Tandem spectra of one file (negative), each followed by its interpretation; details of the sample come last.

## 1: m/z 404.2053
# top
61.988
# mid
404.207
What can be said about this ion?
Formula candidates: C15H35NO9P- (score 0.23, explains 68%). RT 9.1 min. CE 40.

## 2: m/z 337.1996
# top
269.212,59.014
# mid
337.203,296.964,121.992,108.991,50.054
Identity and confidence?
Tentative composition C17H30NaO5-. Another ion of the same compound would help confirm this. RT 9.2 min. CE 40.
Peaks:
59.014 = C2H3O2-
108.991 = C3H2NaO3-
269.212 = C16H29O3- (CHNaO2 lost)
337.203 = C17H30NaO5- precursor

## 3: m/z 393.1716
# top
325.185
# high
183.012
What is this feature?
Tentatively 4-dodecan-6-ylbenzenesulfonic acid, CCCCCCC(CCCCC)c1ccc(S(=O)(=O)O)cc1 or a related isomer (C18H30O3S, [M-H+HCOONa]-). Class: Benzene and substituted derivatives. Another ion of the same compound would help confirm this. RT 9.4 min. CE 40.
Peaks:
183.012 = C8H7O3S-
325.185 = C18H29O3S- (CHNaO2 lost)

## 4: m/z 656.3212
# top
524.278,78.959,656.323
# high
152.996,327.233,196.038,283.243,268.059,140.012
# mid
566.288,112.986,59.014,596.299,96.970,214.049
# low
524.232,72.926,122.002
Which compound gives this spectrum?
Neutral losses: C5H8O4 to 524.278. Formula candidates: C32H51NO11P- (score 0.77, explains 92%). Top candidate: [M-H]- of C32H52NO11P. Under C32H51NO11P-: main product ions: 596.299 C30H47NO9P-, 566.288 C29H45NO8P-, 524.278 C27H43NO7P-, 327.233 C22H31O2-, 283.243 C21H31-, 268.059 C8H15NO7P-, 214.049 C5H13NO6P-, 196.038 C5H11NO5P-, 152.996 C3H6O5P-, 140.012 C2H7NO4P-, 96.970 H2O4P-, 78.959 O3P-, 59.014 C2H3O2-. RT 9.6 min. CE 40.

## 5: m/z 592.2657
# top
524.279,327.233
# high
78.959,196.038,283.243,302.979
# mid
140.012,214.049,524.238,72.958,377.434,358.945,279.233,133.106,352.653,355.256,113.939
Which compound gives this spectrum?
A weak lead: LPE 22:6, C27H44NO7P, [M-H+HCOONa]-. Another ion of the same compound would help confirm this. RT 9.7 min. CE 40.
Peaks:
78.959 = O3P-
279.233 = C18H31O2-
283.243 = C21H31-
327.233 = C22H31O2-
524.238 = C24H40NNaO8P- (C4H4O lost)

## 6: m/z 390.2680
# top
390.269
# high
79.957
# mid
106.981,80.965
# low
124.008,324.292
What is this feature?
Tentatively Tau-C18:0, CCCCCCCCCCCCCCCCCC(=O)NCCS(=O)(=O)O or a related isomer (C20H41NO4S, [M-H]-). Class: Fatty Acyls. RT 10.0 min. CE 40.
Peaks:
80.965 = HO3S-
106.981 = C2H3O3S-
124.008 = C2H6NO3S-
390.269 = C20H40NO4S- precursor
Structure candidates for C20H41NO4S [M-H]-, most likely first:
Tau-C18:0, CCCCCCCCCCCCCCCCCC(=O)NCCS(=O)(=O)O: 60%
none of these: 40%

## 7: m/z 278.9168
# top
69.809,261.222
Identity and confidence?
Likely multiply charged ion. Another ion of the same compound would help confirm this. The spectrum may be mixed. RT 10.0 min. CE 40.

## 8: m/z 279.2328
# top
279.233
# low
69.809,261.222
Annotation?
Composition C18H31O2-; not identified further. This scan alone may not settle the call. RT 10.2 min. CE 40.

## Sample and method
Species: Mus musculus
MS platform: Thermo Q Exactive HF hybrid Orbitrap
Study design: Metabolomics of mouse brown adipose tissue after two days of cold exposure compared with room-temperature controls. The design asks how acute cold changes the brown fat metabolome in wild-type mice.
Genotype: wild type
Time: 2 days
Material: brown adipose tissue
Treatment: room temperature control 23 C
Method: negative mode, BEH C18
Data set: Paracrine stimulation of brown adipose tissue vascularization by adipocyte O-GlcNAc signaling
